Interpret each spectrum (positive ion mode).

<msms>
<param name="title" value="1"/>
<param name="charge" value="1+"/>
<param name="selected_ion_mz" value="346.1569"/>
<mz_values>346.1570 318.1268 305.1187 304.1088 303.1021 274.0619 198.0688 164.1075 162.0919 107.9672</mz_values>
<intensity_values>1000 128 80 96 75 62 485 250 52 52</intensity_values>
<label>"precursor" "C18H21ClNO2+" "C17H20ClNO2+•" "" "C17H18ClNO2+•" "" "C10H13ClNO+" "C10H14NO+" "C10H12NO+" ""</label>
</msms>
Ion C20H25ClNO2+, likely [M+H]+ of C20H24ClNO2; structure open. A better scan would help confirm this. (p = 0.76). Retention 6.7 min.

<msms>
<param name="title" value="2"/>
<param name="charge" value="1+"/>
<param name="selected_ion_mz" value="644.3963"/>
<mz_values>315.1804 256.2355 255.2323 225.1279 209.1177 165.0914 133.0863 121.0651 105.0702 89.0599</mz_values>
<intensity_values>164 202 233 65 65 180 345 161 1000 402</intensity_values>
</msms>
Fragments with one fitting formula: 165.0914 C10H13O2+, 133.0863 C6H13O3+, 121.0651 C8H9O+, 105.0702 C8H9+, 89.0599 C4H9O2+. Formula: undetermined. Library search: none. Retention 6.8 min.

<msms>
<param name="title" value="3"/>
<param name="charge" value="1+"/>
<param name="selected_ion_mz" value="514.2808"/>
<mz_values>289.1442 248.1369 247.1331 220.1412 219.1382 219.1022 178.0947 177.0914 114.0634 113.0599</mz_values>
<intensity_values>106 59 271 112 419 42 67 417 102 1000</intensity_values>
<label>"C17H21O4+" "" "C15H19O3+" "" "C14H19O2+" "C13H15O3+" "" "C11H13O2+" "" "C6H9O2+"</label>
</msms>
[M+NH4]+ of C29H36O7; probably C=C(C)C(=O)OCCOCCOc1ccc(C(C)(C)c2ccc(OCCOC(=O)C(=C)C)cc2)cc1 or a near isomer. Class: Benzene and substituted derivatives. (p = 0.89). Retention 6.8 min.
Ranked candidates for C29H36O7 [M+NH4]+: C=C(C)C(=O)OCCOCCOc1ccc(C(C)(C)c2ccc(OCCOC(=O)C(=C)C)cc2)cc1, p=0.44; none of these, p=0.56

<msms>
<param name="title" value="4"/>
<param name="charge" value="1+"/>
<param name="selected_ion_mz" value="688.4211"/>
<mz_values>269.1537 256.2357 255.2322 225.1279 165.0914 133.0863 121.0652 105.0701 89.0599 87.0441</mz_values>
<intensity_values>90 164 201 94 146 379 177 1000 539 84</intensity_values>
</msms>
Fragments with one fitting formula: 165.0914 C10H13O2+, 133.0863 C6H13O3+, 121.0652 C8H9O+, 105.0701 C8H9+, 89.0599 C4H9O2+, 87.0441 C4H7O2+. Formula: undetermined. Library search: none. Retention 6.7 min.

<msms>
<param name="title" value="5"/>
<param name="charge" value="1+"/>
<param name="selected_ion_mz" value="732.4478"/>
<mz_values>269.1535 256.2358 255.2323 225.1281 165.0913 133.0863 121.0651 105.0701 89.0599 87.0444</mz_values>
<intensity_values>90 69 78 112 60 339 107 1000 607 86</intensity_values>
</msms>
Fragments with one fitting formula: 165.0913 C10H13O2+, 133.0863 C6H13O3+, 121.0651 C8H9O+, 105.0701 C8H9+, 89.0599 C4H9O2+, 87.0444 C4H7O2+. Formula: undetermined. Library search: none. Retention 6.7 min.

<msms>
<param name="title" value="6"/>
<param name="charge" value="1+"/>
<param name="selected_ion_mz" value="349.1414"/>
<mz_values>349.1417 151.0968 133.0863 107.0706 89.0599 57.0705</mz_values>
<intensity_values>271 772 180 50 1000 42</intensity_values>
<label>"precursor" "C6H15O4+" "" "C4H11O3+" "" "C4H9+"</label>
</msms>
Ion C20H22NaO4+, likely [M+Na]+ of C20H22O4; structure open. Another ion of the same compound would help confirm this. (p = 0.90). Retention 6.7 min.

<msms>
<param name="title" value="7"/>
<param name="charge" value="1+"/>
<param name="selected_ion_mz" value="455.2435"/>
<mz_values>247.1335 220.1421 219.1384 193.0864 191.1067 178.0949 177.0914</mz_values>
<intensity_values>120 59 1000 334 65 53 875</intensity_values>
<label>"C15H19O3+" "" "C14H19O2+" "C11H13O3+" "C12H15O2+" "" "C11H13O2+"</label>
</msms>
Ion formula probably C27H35O6+. (p = 0.62). Retention 6.7 min.

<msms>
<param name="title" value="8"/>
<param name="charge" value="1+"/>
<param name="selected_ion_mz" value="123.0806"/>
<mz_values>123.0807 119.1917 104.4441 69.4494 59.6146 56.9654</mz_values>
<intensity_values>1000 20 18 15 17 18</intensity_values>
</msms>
Composition C8H11O+; not identified further. A better scan would help confirm this. Retention 6.7 min.

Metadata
Sample origin: Homo sapiens
Acquired on: Q Exactive
Method: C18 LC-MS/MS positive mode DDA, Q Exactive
Material: tooth crown (enamel and dentin)
Treatment: peroxymonosulfate bleaching
Title: phase 3 300 human teeth samples
Tags: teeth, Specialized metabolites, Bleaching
